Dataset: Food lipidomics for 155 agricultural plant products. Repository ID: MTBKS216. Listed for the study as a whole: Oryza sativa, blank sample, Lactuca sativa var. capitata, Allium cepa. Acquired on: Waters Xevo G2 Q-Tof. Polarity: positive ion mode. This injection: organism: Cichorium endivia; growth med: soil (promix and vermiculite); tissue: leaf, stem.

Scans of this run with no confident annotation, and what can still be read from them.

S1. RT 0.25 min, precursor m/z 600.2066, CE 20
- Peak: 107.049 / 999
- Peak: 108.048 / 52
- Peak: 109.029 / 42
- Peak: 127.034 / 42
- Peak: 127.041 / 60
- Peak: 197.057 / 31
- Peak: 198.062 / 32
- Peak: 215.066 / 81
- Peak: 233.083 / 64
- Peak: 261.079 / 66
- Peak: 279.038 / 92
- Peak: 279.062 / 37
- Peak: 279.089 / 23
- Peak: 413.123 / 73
C30H34NO12+; most likely C30H30O12 as [M+NH4]+. No structure assigned. (p = 0.77).
Assigned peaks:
- 413.123: C22H21O8+ (C8H13NO4 lost)
- 261.079: C7H17O10+
- 109.029: C6H5O2+
- 107.049: C7H7O+
Possible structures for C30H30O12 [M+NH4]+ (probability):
- O=C(Cc1ccc(O)cc1)OC1C(O)C(O)C(OC(=O)Cc2ccc(O)cc2)C(OC(=O)Cc2ccc(O)cc2)C1O 0.12
- 2,3,4-tris-O-[(4-hydroxyphenyl)acetyl]-glucopyranose, O=C(Cc1ccc(O)cc1)OC1C(O)OC(CO)C(OC(=O)Cc2ccc(O)cc2)C1OC(=O)Cc1ccc(O)cc1 0.10
- O=C(Cc1ccc(O)cc1)OC1C(O)C(O)C(O)C(OC(=O)Cc2ccc(O)cc2)C1OC(=O)Cc1ccc(O)cc1 0.08
- none of these 0.70

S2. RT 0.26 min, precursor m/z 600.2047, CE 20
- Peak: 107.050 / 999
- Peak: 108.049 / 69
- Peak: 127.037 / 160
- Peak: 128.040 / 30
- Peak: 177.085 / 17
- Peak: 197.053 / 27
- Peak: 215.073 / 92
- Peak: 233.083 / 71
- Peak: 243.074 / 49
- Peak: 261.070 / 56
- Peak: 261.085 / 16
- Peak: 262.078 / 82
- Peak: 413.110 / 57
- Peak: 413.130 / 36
C30H34NO12+; most likely C30H30O12 as [M+NH4]+. No structure assigned. (p = 0.77).
Assigned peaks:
- 262.078: C6H16NO10+
- 233.083: C13H13O4+
- 107.050: C7H7O+
Possible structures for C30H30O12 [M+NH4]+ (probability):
- O=C(Cc1ccc(O)cc1)OC1C(O)C(O)C(OC(=O)Cc2ccc(O)cc2)C(OC(=O)Cc2ccc(O)cc2)C1O 0.12
- 2,3,4-tris-O-[(4-hydroxyphenyl)acetyl]-glucopyranose, O=C(Cc1ccc(O)cc1)OC1C(O)OC(CO)C(OC(=O)Cc2ccc(O)cc2)C1OC(=O)Cc1ccc(O)cc1 0.10
- O=C(Cc1ccc(O)cc1)OC1C(O)C(O)C(O)C(OC(=O)Cc2ccc(O)cc2)C1OC(=O)Cc1ccc(O)cc1 0.08
- none of these 0.70

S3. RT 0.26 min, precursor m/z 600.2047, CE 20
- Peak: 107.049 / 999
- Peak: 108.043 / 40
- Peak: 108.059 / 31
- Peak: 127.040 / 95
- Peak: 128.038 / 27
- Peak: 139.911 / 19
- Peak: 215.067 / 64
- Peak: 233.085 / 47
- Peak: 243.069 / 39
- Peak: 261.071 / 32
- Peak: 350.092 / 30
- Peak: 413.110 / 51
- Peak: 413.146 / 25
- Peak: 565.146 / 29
C30H34NO12+; most likely C30H30O12 as [M+NH4]+. No structure assigned. This scan alone may not settle the call. (p = 0.74).
Assigned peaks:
- 413.110: C18H21O11+ (C12H13NO lost)
- 127.040: C6H7O3+
- 107.049: C7H7O+
Possible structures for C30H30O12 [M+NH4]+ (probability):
- O=C(Cc1ccc(O)cc1)OC1C(O)C(O)C(OC(=O)Cc2ccc(O)cc2)C(OC(=O)Cc2ccc(O)cc2)C1O 0.09
- 2,3,4-tris-O-[(4-hydroxyphenyl)acetyl]-glucopyranose, O=C(Cc1ccc(O)cc1)OC1C(O)OC(CO)C(OC(=O)Cc2ccc(O)cc2)C1OC(=O)Cc1ccc(O)cc1 0.07
- O=C(Cc1ccc(O)cc1)OC1C(O)C(O)C(O)C(OC(=O)Cc2ccc(O)cc2)C1OC(=O)Cc1ccc(O)cc1 0.06
- none of these 0.78

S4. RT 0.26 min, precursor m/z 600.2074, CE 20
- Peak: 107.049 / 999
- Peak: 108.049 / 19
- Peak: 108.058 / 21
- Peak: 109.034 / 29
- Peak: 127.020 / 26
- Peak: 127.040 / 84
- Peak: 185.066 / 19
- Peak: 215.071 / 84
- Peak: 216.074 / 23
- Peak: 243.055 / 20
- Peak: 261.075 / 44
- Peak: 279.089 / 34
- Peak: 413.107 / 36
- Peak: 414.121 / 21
C30H34NO12+; most likely C30H30O12 as [M+NH4]+. No structure assigned. (p = 0.77).
Assigned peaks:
- 261.075: C14H13O5+
- 215.071: C13H11O3+
- 127.040: C6H7O3+
- 107.049: C7H7O+
Possible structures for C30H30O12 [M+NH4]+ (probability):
- O=C(Cc1ccc(O)cc1)OC1C(O)C(O)C(OC(=O)Cc2ccc(O)cc2)C(OC(=O)Cc2ccc(O)cc2)C1O 0.12
- 2,3,4-tris-O-[(4-hydroxyphenyl)acetyl]-glucopyranose, O=C(Cc1ccc(O)cc1)OC1C(O)OC(CO)C(OC(=O)Cc2ccc(O)cc2)C1OC(=O)Cc1ccc(O)cc1 0.10
- O=C(Cc1ccc(O)cc1)OC1C(O)C(O)C(O)C(OC(=O)Cc2ccc(O)cc2)C1OC(=O)Cc1ccc(O)cc1 0.08
- none of these 0.70

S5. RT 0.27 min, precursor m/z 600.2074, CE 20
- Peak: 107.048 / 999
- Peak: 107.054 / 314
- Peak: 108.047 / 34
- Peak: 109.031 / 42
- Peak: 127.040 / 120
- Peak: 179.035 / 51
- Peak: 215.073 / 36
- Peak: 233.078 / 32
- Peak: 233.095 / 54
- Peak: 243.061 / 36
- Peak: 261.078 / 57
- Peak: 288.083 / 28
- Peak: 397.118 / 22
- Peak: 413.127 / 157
C30H34NO12+; most likely C30H30O12 as [M+NH4]+. No structure assigned. (p = 0.76).
Assigned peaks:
- 413.127: C22H21O8+ (C8H13NO4 lost)
- 261.078: C14H13O5+
- 233.095: C17H13O+
- 179.035: C9H7O4+
- 127.040: C6H7O3+
- 107.048: C7H7O+
Possible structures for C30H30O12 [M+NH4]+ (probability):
- O=C(Cc1ccc(O)cc1)OC1C(O)C(O)C(OC(=O)Cc2ccc(O)cc2)C(OC(=O)Cc2ccc(O)cc2)C1O 0.12
- 2,3,4-tris-O-[(4-hydroxyphenyl)acetyl]-glucopyranose, O=C(Cc1ccc(O)cc1)OC1C(O)OC(CO)C(OC(=O)Cc2ccc(O)cc2)C1OC(=O)Cc1ccc(O)cc1 0.10
- O=C(Cc1ccc(O)cc1)OC1C(O)C(O)C(O)C(OC(=O)Cc2ccc(O)cc2)C1OC(=O)Cc1ccc(O)cc1 0.08
- none of these 0.70

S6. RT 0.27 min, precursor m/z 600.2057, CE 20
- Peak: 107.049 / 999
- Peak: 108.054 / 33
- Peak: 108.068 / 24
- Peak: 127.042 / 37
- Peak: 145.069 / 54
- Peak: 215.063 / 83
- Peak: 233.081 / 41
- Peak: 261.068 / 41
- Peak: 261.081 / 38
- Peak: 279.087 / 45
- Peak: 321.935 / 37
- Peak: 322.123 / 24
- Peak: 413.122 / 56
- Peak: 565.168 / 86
C30H34NO12+; most likely C30H30O12 as [M+NH4]+. No structure assigned. (p = 0.75).
Assigned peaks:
- 565.168: C30H29O11+ (H2O + NH3 lost)
- 413.122: C22H21O8+ (C8H13NO4 lost)
- 279.087: C14H15O6+
- 233.081: C13H13O4+
- 107.049: C7H7O+
Possible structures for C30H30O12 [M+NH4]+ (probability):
- O=C(Cc1ccc(O)cc1)OC1C(O)C(O)C(OC(=O)Cc2ccc(O)cc2)C(OC(=O)Cc2ccc(O)cc2)C1O 0.12
- 2,3,4-tris-O-[(4-hydroxyphenyl)acetyl]-glucopyranose, O=C(Cc1ccc(O)cc1)OC1C(O)OC(CO)C(OC(=O)Cc2ccc(O)cc2)C1OC(=O)Cc1ccc(O)cc1 0.10
- O=C(Cc1ccc(O)cc1)OC1C(O)C(O)C(O)C(OC(=O)Cc2ccc(O)cc2)C1OC(=O)Cc1ccc(O)cc1 0.08
- none of these 0.70

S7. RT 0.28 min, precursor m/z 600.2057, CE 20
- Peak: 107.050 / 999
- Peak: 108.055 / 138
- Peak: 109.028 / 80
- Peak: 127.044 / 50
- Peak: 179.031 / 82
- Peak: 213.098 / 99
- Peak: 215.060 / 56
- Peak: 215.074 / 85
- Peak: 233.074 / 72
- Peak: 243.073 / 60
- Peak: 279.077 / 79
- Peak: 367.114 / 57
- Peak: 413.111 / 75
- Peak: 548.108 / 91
C30H34NO12+; most likely C30H30O12 as [M+NH4]+. No structure assigned. This scan alone may not settle the call. (p = 0.74).
Assigned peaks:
- 367.114: C21H19O6+
- 243.073: C7H15O9+
- 215.074: C6H15O8+
- 213.098: C7H17O7+
- 109.028: C6H5O2+
- 107.050: C7H7O+
Possible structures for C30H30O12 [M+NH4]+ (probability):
- O=C(Cc1ccc(O)cc1)OC1C(O)C(O)C(OC(=O)Cc2ccc(O)cc2)C(OC(=O)Cc2ccc(O)cc2)C1O 0.09
- 2,3,4-tris-O-[(4-hydroxyphenyl)acetyl]-glucopyranose, O=C(Cc1ccc(O)cc1)OC1C(O)OC(CO)C(OC(=O)Cc2ccc(O)cc2)C1OC(=O)Cc1ccc(O)cc1 0.07
- O=C(Cc1ccc(O)cc1)OC1C(O)C(O)C(O)C(OC(=O)Cc2ccc(O)cc2)C1OC(=O)Cc1ccc(O)cc1 0.06
- none of these 0.78

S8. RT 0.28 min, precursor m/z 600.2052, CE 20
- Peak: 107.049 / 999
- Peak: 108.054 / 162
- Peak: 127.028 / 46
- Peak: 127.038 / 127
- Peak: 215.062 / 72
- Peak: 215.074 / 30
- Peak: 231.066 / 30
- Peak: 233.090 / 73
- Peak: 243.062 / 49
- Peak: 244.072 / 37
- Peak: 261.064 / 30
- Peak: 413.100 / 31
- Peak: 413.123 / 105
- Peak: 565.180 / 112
C30H34NO12+; most likely C30H30O12 as [M+NH4]+. No structure assigned. This scan alone may not settle the call. (p = 0.74).
Assigned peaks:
- 413.123: C22H21O8+ (C8H13NO4 lost)
- 127.038: C6H7O3+
- 107.049: C7H7O+
Possible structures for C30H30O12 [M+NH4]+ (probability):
- O=C(Cc1ccc(O)cc1)OC1C(O)C(O)C(OC(=O)Cc2ccc(O)cc2)C(OC(=O)Cc2ccc(O)cc2)C1O 0.09
- 2,3,4-tris-O-[(4-hydroxyphenyl)acetyl]-glucopyranose, O=C(Cc1ccc(O)cc1)OC1C(O)OC(CO)C(OC(=O)Cc2ccc(O)cc2)C1OC(=O)Cc1ccc(O)cc1 0.07
- O=C(Cc1ccc(O)cc1)OC1C(O)C(O)C(O)C(OC(=O)Cc2ccc(O)cc2)C1OC(=O)Cc1ccc(O)cc1 0.06
- none of these 0.78

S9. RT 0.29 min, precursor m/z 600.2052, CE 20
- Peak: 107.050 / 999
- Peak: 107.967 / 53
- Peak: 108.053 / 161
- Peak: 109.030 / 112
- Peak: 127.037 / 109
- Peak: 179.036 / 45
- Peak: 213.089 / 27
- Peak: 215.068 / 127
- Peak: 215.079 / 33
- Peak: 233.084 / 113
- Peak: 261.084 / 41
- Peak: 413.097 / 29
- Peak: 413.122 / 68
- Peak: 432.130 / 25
C30H34NO12+; most likely C30H30O12 as [M+NH4]+. No structure assigned. (p = 0.76).
Assigned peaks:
- 413.122: C22H21O8+ (C8H13NO4 lost)
- 215.068: C13H11O3+
- 127.037: C6H7O3+
- 109.030: C6H5O2+
- 107.050: C7H7O+
Possible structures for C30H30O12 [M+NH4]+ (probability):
- O=C(Cc1ccc(O)cc1)OC1C(O)C(O)C(OC(=O)Cc2ccc(O)cc2)C(OC(=O)Cc2ccc(O)cc2)C1O 0.12
- 2,3,4-tris-O-[(4-hydroxyphenyl)acetyl]-glucopyranose, O=C(Cc1ccc(O)cc1)OC1C(O)OC(CO)C(OC(=O)Cc2ccc(O)cc2)C1OC(=O)Cc1ccc(O)cc1 0.10
- O=C(Cc1ccc(O)cc1)OC1C(O)C(O)C(O)C(OC(=O)Cc2ccc(O)cc2)C1OC(=O)Cc1ccc(O)cc1 0.08
- none of these 0.70

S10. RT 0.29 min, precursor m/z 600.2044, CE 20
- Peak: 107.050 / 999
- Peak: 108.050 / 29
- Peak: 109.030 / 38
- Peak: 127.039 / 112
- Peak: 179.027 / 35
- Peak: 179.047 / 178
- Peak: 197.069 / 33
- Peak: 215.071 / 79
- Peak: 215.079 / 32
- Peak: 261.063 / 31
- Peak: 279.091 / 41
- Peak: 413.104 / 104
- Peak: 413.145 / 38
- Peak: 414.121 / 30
C30H34NO12+; most likely C30H30O12 as [M+NH4]+. No structure assigned. This scan alone may not settle the call. (p = 0.74).
Assigned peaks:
- 413.104: C18H21O11+ (C12H13NO lost)
- 215.071: C13H11O3+
- 127.039: C6H7O3+
- 107.050: C7H7O+
Possible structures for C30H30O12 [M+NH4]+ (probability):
- O=C(Cc1ccc(O)cc1)OC1C(O)C(O)C(OC(=O)Cc2ccc(O)cc2)C(OC(=O)Cc2ccc(O)cc2)C1O 0.09
- 2,3,4-tris-O-[(4-hydroxyphenyl)acetyl]-glucopyranose, O=C(Cc1ccc(O)cc1)OC1C(O)OC(CO)C(OC(=O)Cc2ccc(O)cc2)C1OC(=O)Cc1ccc(O)cc1 0.07
- O=C(Cc1ccc(O)cc1)OC1C(O)C(O)C(O)C(OC(=O)Cc2ccc(O)cc2)C1OC(=O)Cc1ccc(O)cc1 0.06
- none of these 0.78

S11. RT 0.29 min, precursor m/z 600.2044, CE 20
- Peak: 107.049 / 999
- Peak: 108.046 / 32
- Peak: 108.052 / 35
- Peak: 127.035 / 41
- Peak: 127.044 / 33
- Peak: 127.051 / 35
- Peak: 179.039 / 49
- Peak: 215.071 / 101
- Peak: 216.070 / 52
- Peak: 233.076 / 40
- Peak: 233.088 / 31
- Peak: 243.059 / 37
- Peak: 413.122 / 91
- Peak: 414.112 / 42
C30H34NO12+; most likely C30H30O12 as [M+NH4]+. No structure assigned. (p = 0.76).
Assigned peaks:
- 413.122: C22H21O8+ (C8H13NO4 lost)
- 216.070: C5H14NO8+
- 215.071: C13H11O3+
- 107.049: C7H7O+
Possible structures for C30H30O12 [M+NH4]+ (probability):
- O=C(Cc1ccc(O)cc1)OC1C(O)C(O)C(OC(=O)Cc2ccc(O)cc2)C(OC(=O)Cc2ccc(O)cc2)C1O 0.12
- 2,3,4-tris-O-[(4-hydroxyphenyl)acetyl]-glucopyranose, O=C(Cc1ccc(O)cc1)OC1C(O)OC(CO)C(OC(=O)Cc2ccc(O)cc2)C1OC(=O)Cc1ccc(O)cc1 0.10
- O=C(Cc1ccc(O)cc1)OC1C(O)C(O)C(O)C(OC(=O)Cc2ccc(O)cc2)C1OC(=O)Cc1ccc(O)cc1 0.08
- none of these 0.70

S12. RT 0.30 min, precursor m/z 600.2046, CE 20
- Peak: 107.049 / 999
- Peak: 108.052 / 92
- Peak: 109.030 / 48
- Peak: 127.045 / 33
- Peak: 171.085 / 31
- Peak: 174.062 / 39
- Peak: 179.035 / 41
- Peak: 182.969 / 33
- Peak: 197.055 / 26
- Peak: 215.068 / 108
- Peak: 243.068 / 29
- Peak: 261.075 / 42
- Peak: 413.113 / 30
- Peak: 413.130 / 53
C30H34NO12+; most likely C30H30O12 as [M+NH4]+. No structure assigned. (p = 0.77).
Assigned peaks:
- 261.075: C14H13O5+
- 179.035: C9H7O4+
- 109.030: C6H5O2+
- 107.049: C7H7O+
Possible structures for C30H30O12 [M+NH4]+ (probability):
- O=C(Cc1ccc(O)cc1)OC1C(O)C(O)C(OC(=O)Cc2ccc(O)cc2)C(OC(=O)Cc2ccc(O)cc2)C1O 0.12
- 2,3,4-tris-O-[(4-hydroxyphenyl)acetyl]-glucopyranose, O=C(Cc1ccc(O)cc1)OC1C(O)OC(CO)C(OC(=O)Cc2ccc(O)cc2)C1OC(=O)Cc1ccc(O)cc1 0.10
- O=C(Cc1ccc(O)cc1)OC1C(O)C(O)C(O)C(OC(=O)Cc2ccc(O)cc2)C1OC(=O)Cc1ccc(O)cc1 0.08
- none of these 0.70

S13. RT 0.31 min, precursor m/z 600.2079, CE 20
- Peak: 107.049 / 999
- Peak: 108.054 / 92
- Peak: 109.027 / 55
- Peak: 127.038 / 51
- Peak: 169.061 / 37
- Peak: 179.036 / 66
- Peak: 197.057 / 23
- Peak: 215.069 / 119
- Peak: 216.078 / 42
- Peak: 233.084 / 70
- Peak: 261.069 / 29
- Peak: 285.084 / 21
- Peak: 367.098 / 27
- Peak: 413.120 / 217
C30H34NO12+; most likely C30H30O12 as [M+NH4]+. No structure assigned. (p = 0.77).
Assigned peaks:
- 413.120: C22H21O8+ (C8H13NO4 lost)
- 215.069: C13H11O3+
- 179.036: C9H7O4+
- 127.038: C6H7O3+
- 109.027: C6H5O2+
- 107.049: C7H7O+
Possible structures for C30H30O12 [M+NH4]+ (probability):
- O=C(Cc1ccc(O)cc1)OC1C(O)C(O)C(OC(=O)Cc2ccc(O)cc2)C(OC(=O)Cc2ccc(O)cc2)C1O 0.12
- 2,3,4-tris-O-[(4-hydroxyphenyl)acetyl]-glucopyranose, O=C(Cc1ccc(O)cc1)OC1C(O)OC(CO)C(OC(=O)Cc2ccc(O)cc2)C1OC(=O)Cc1ccc(O)cc1 0.10
- O=C(Cc1ccc(O)cc1)OC1C(O)C(O)C(O)C(OC(=O)Cc2ccc(O)cc2)C1OC(=O)Cc1ccc(O)cc1 0.08
- none of these 0.70

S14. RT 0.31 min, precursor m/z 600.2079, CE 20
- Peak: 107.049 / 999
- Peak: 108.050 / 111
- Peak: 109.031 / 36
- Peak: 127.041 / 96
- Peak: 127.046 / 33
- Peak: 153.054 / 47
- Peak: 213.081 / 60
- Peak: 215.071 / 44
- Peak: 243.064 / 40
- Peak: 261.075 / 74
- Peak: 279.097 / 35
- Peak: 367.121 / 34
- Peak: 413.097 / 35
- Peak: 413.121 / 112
C30H34NO12+; most likely C30H30O12 as [M+NH4]+. No structure assigned. (p = 0.76).
Assigned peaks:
- 413.121: C22H21O8+ (C8H13NO4 lost)
- 261.075: C14H13O5+
- 215.071: C13H11O3+
- 153.054: C8H9O3+
- 107.049: C7H7O+
Possible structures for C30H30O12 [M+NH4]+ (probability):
- O=C(Cc1ccc(O)cc1)OC1C(O)C(O)C(OC(=O)Cc2ccc(O)cc2)C(OC(=O)Cc2ccc(O)cc2)C1O 0.12
- 2,3,4-tris-O-[(4-hydroxyphenyl)acetyl]-glucopyranose, O=C(Cc1ccc(O)cc1)OC1C(O)OC(CO)C(OC(=O)Cc2ccc(O)cc2)C1OC(=O)Cc1ccc(O)cc1 0.10
- O=C(Cc1ccc(O)cc1)OC1C(O)C(O)C(O)C(OC(=O)Cc2ccc(O)cc2)C1OC(=O)Cc1ccc(O)cc1 0.08
- none of these 0.70

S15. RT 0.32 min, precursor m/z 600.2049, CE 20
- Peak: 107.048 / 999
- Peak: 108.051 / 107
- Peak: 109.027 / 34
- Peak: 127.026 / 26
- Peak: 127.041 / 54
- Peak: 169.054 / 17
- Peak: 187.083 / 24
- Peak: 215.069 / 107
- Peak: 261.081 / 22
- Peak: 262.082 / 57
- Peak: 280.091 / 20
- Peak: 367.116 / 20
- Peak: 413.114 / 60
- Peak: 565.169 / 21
C30H34NO12+; most likely C30H30O12 as [M+NH4]+. No structure assigned. (p = 0.77).
Assigned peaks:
- 215.069: C13H11O3+
- 127.041: C6H7O3+
- 107.048: C7H7O+
Possible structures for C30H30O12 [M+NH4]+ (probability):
- O=C(Cc1ccc(O)cc1)OC1C(O)C(O)C(OC(=O)Cc2ccc(O)cc2)C(OC(=O)Cc2ccc(O)cc2)C1O 0.12
- 2,3,4-tris-O-[(4-hydroxyphenyl)acetyl]-glucopyranose, O=C(Cc1ccc(O)cc1)OC1C(O)OC(CO)C(OC(=O)Cc2ccc(O)cc2)C1OC(=O)Cc1ccc(O)cc1 0.10
- O=C(Cc1ccc(O)cc1)OC1C(O)C(O)C(O)C(OC(=O)Cc2ccc(O)cc2)C1OC(=O)Cc1ccc(O)cc1 0.08
- none of these 0.70

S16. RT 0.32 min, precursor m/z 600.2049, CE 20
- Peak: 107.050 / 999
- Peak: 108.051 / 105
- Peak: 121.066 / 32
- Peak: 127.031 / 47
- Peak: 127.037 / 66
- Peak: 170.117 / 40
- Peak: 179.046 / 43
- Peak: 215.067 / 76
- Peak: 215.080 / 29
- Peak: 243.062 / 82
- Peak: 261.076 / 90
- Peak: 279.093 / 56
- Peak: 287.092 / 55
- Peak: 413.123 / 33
C30H34NO12+; most likely C30H30O12 as [M+NH4]+. No structure assigned. (p = 0.76).
Assigned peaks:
- 287.092: C16H15O5+
- 261.076: C14H13O5+
- 170.117: C9H16NO2+
- 107.050: C7H7O+
Possible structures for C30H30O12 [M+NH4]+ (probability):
- O=C(Cc1ccc(O)cc1)OC1C(O)C(O)C(OC(=O)Cc2ccc(O)cc2)C(OC(=O)Cc2ccc(O)cc2)C1O 0.12
- 2,3,4-tris-O-[(4-hydroxyphenyl)acetyl]-glucopyranose, O=C(Cc1ccc(O)cc1)OC1C(O)OC(CO)C(OC(=O)Cc2ccc(O)cc2)C1OC(=O)Cc1ccc(O)cc1 0.10
- O=C(Cc1ccc(O)cc1)OC1C(O)C(O)C(O)C(OC(=O)Cc2ccc(O)cc2)C1OC(=O)Cc1ccc(O)cc1 0.08
- none of these 0.70

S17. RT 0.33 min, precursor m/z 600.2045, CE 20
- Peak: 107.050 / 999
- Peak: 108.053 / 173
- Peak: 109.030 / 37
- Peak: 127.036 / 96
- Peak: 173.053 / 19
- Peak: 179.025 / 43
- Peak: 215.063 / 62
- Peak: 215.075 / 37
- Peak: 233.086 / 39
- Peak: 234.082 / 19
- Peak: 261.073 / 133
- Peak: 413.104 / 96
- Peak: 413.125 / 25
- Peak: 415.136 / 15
C30H34NO12+; most likely C30H30O12 as [M+NH4]+. No structure assigned. (p = 0.77).
Assigned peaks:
- 413.104: C18H21O11+ (C12H13NO lost)
- 261.073: C14H13O5+
- 107.050: C7H7O+
Possible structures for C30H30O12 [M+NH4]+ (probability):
- O=C(Cc1ccc(O)cc1)OC1C(O)C(O)C(OC(=O)Cc2ccc(O)cc2)C(OC(=O)Cc2ccc(O)cc2)C1O 0.12
- 2,3,4-tris-O-[(4-hydroxyphenyl)acetyl]-glucopyranose, O=C(Cc1ccc(O)cc1)OC1C(O)OC(CO)C(OC(=O)Cc2ccc(O)cc2)C1OC(=O)Cc1ccc(O)cc1 0.10
- O=C(Cc1ccc(O)cc1)OC1C(O)C(O)C(O)C(OC(=O)Cc2ccc(O)cc2)C1OC(=O)Cc1ccc(O)cc1 0.08
- none of these 0.70

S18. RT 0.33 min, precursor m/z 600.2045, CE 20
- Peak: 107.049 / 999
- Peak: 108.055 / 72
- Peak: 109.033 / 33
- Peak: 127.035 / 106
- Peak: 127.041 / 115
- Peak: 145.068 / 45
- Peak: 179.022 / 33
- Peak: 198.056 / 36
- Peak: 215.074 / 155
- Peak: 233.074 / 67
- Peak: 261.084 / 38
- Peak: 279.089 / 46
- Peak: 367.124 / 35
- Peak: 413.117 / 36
C30H34NO12+; most likely C30H30O12 as [M+NH4]+. No structure assigned. (p = 0.76).
Assigned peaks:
- 107.049: C7H7O+
Possible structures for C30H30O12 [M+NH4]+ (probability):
- O=C(Cc1ccc(O)cc1)OC1C(O)C(O)C(OC(=O)Cc2ccc(O)cc2)C(OC(=O)Cc2ccc(O)cc2)C1O 0.12
- 2,3,4-tris-O-[(4-hydroxyphenyl)acetyl]-glucopyranose, O=C(Cc1ccc(O)cc1)OC1C(O)OC(CO)C(OC(=O)Cc2ccc(O)cc2)C1OC(=O)Cc1ccc(O)cc1 0.10
- O=C(Cc1ccc(O)cc1)OC1C(O)C(O)C(O)C(OC(=O)Cc2ccc(O)cc2)C1OC(=O)Cc1ccc(O)cc1 0.08
- none of these 0.70

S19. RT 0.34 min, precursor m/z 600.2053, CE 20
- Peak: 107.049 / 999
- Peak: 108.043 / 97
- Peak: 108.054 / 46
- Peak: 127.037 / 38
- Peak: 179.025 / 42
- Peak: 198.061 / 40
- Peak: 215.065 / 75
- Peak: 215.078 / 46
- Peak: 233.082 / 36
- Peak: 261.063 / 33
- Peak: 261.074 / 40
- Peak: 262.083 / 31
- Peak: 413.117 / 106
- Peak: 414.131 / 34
C30H34NO12+; most likely C30H30O12 as [M+NH4]+. No structure assigned. This scan alone may not settle the call. (p = 0.74).
Assigned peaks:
- 215.078: C6H15O8+
- 107.049: C7H7O+
Possible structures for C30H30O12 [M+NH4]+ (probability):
- O=C(Cc1ccc(O)cc1)OC1C(O)C(O)C(OC(=O)Cc2ccc(O)cc2)C(OC(=O)Cc2ccc(O)cc2)C1O 0.09
- 2,3,4-tris-O-[(4-hydroxyphenyl)acetyl]-glucopyranose, O=C(Cc1ccc(O)cc1)OC1C(O)OC(CO)C(OC(=O)Cc2ccc(O)cc2)C1OC(=O)Cc1ccc(O)cc1 0.07
- O=C(Cc1ccc(O)cc1)OC1C(O)C(O)C(O)C(OC(=O)Cc2ccc(O)cc2)C1OC(=O)Cc1ccc(O)cc1 0.06
- none of these 0.78

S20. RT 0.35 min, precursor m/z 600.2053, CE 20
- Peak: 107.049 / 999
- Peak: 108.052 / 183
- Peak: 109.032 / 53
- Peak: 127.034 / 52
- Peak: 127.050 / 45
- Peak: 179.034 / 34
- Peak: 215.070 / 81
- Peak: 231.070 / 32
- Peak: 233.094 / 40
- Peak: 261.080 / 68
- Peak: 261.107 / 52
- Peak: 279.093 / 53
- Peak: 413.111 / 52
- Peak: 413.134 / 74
C30H34NO12+; most likely C30H30O12 as [M+NH4]+. No structure assigned. (p = 0.75).
Assigned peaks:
- 261.080: C7H17O10+
- 233.094: C17H13O+
- 215.070: C13H11O3+
- 107.049: C7H7O+
Possible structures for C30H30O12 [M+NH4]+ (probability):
- O=C(Cc1ccc(O)cc1)OC1C(O)C(O)C(OC(=O)Cc2ccc(O)cc2)C(OC(=O)Cc2ccc(O)cc2)C1O 0.12
- 2,3,4-tris-O-[(4-hydroxyphenyl)acetyl]-glucopyranose, O=C(Cc1ccc(O)cc1)OC1C(O)OC(CO)C(OC(=O)Cc2ccc(O)cc2)C1OC(=O)Cc1ccc(O)cc1 0.10
- O=C(Cc1ccc(O)cc1)OC1C(O)C(O)C(O)C(OC(=O)Cc2ccc(O)cc2)C1OC(=O)Cc1ccc(O)cc1 0.08
- none of these 0.70

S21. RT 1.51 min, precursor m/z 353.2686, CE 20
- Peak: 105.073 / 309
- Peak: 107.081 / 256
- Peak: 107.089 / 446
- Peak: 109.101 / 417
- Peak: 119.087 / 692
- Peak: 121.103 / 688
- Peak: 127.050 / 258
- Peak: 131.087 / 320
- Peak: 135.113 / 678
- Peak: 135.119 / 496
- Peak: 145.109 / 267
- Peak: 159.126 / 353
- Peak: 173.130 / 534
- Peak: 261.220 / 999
Ion formula probably C21H37O4+. This spectrum alone may not be enough to confirm it. Some main peaks are unassigned, so the spectrum may be mixed.

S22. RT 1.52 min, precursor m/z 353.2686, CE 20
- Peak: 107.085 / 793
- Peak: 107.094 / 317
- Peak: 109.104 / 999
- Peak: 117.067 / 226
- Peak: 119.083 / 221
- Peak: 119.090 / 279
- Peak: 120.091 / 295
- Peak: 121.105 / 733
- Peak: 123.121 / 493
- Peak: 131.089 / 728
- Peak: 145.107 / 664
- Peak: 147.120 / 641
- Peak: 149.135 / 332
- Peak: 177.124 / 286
Ion formula probably C21H37O4+. This scan alone may not settle the call. Some main peaks are unassigned, so the spectrum may be mixed.

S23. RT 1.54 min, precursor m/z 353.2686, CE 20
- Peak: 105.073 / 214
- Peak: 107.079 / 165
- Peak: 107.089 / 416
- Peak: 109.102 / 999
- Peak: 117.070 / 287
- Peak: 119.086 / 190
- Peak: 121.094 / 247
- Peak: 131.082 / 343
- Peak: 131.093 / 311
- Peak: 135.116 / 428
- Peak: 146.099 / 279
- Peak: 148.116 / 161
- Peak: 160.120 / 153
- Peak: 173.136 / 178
Ion formula C21H37O4+; adduct and structure open. This scan alone may not settle the call. Some main peaks are unassigned, so the spectrum may be mixed.

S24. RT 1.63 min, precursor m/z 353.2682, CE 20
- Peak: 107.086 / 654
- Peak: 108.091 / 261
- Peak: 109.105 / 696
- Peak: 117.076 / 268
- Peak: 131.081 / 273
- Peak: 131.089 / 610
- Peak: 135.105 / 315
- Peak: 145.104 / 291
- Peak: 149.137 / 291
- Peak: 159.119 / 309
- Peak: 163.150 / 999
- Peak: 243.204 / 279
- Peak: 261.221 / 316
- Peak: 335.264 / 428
Ion formula probably C21H37O4+. Some main peaks are unassigned, so the spectrum may be mixed.

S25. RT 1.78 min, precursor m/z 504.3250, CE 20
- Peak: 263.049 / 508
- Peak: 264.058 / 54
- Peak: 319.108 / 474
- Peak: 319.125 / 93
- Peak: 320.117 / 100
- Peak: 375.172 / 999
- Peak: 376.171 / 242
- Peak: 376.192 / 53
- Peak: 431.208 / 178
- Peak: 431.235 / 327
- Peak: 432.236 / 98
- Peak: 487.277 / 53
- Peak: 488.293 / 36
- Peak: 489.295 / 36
Ion formula probably C29H47NO4P+. (p = 0.75).
Assigned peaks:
- 431.235: C25H36O4P+ (C4H11N lost)
- 376.171: C20H27NO4P+ (C9H20 lost)
- 375.172: C21H28O4P+ (C8H19N lost)
- 319.108: C17H20O4P+ (C12H27N lost)

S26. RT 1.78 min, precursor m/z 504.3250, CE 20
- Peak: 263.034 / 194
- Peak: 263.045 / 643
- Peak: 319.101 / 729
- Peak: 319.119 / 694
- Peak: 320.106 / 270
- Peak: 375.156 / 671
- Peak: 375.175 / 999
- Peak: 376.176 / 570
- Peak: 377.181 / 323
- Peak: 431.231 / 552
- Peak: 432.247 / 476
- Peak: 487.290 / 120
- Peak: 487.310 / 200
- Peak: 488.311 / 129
Ion formula probably C29H47NO4P+. This ion alone may not settle the call.

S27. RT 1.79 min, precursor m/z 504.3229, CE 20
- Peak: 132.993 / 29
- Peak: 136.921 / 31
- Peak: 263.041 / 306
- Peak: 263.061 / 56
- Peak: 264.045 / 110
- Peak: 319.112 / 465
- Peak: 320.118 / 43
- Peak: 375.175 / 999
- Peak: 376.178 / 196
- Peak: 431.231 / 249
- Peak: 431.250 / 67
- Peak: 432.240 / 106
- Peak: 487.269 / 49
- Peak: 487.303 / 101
[M+NH4]+ of C29H43O4P; best candidate, uncertain: CC(C)(C)c1cc2c(c(C(C)(C)C)c1)OP(=O)(O)Oc1c(cc(C(C)(C)C)cc1C(C)(C)C)C2. (p = 0.60).
Assigned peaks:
- 431.231: C25H36O4P+ (C4H11N lost)
- 375.175: C21H28O4P+ (C8H19N lost)
- 319.112: C17H20O4P+ (C12H27N lost)
Possible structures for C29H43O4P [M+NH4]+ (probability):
- CC(C)(C)c1cc2c(c(C(C)(C)C)c1)OP(=O)(O)Oc1c(cc(C(C)(C)C)cc1C(C)(C)C)C2 0.60
- none of these 0.40

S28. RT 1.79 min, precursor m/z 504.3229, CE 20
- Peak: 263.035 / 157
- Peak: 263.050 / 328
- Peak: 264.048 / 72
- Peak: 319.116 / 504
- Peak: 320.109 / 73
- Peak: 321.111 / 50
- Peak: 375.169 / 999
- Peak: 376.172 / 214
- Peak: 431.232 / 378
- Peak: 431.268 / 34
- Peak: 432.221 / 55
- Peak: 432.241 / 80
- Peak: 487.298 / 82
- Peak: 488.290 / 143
[M+NH4]+ of C29H43O4P; best candidate, uncertain: CC(C)(C)c1cc2c(c(C(C)(C)C)c1)OP(=O)(O)Oc1c(cc(C(C)(C)C)cc1C(C)(C)C)C2. (p = 0.60).
Assigned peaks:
- 488.290: C28H43NO4P+ (CH4 lost)
- 487.298: C29H44O4P+ (NH3 lost)
- 431.232: C25H36O4P+ (C4H11N lost)
- 375.169: C21H28O4P+ (C8H19N lost)
Possible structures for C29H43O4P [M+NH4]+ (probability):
- CC(C)(C)c1cc2c(c(C(C)(C)C)c1)OP(=O)(O)Oc1c(cc(C(C)(C)C)cc1C(C)(C)C)C2 0.60
- none of these 0.40

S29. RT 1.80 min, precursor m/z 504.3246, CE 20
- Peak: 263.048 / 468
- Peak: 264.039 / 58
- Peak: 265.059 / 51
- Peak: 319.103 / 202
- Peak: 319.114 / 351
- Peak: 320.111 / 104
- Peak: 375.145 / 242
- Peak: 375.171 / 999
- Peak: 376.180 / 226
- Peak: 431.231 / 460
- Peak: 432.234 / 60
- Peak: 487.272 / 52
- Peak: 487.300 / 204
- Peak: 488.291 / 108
Ion formula probably C29H47NO4P+. (p = 0.62).
Assigned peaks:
- 488.291: C28H43NO4P+ (CH4 lost)
- 487.300: C29H44O4P+ (NH3 lost)
- 431.231: C25H36O4P+ (C4H11N lost)
- 375.171: C21H28O4P+ (C8H19N lost)
Possible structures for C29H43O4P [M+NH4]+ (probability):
- CC(C)(C)c1cc2c(c(C(C)(C)C)c1)OP(=O)(O)Oc1c(cc(C(C)(C)C)cc1C(C)(C)C)C2 0.49
- none of these 0.51
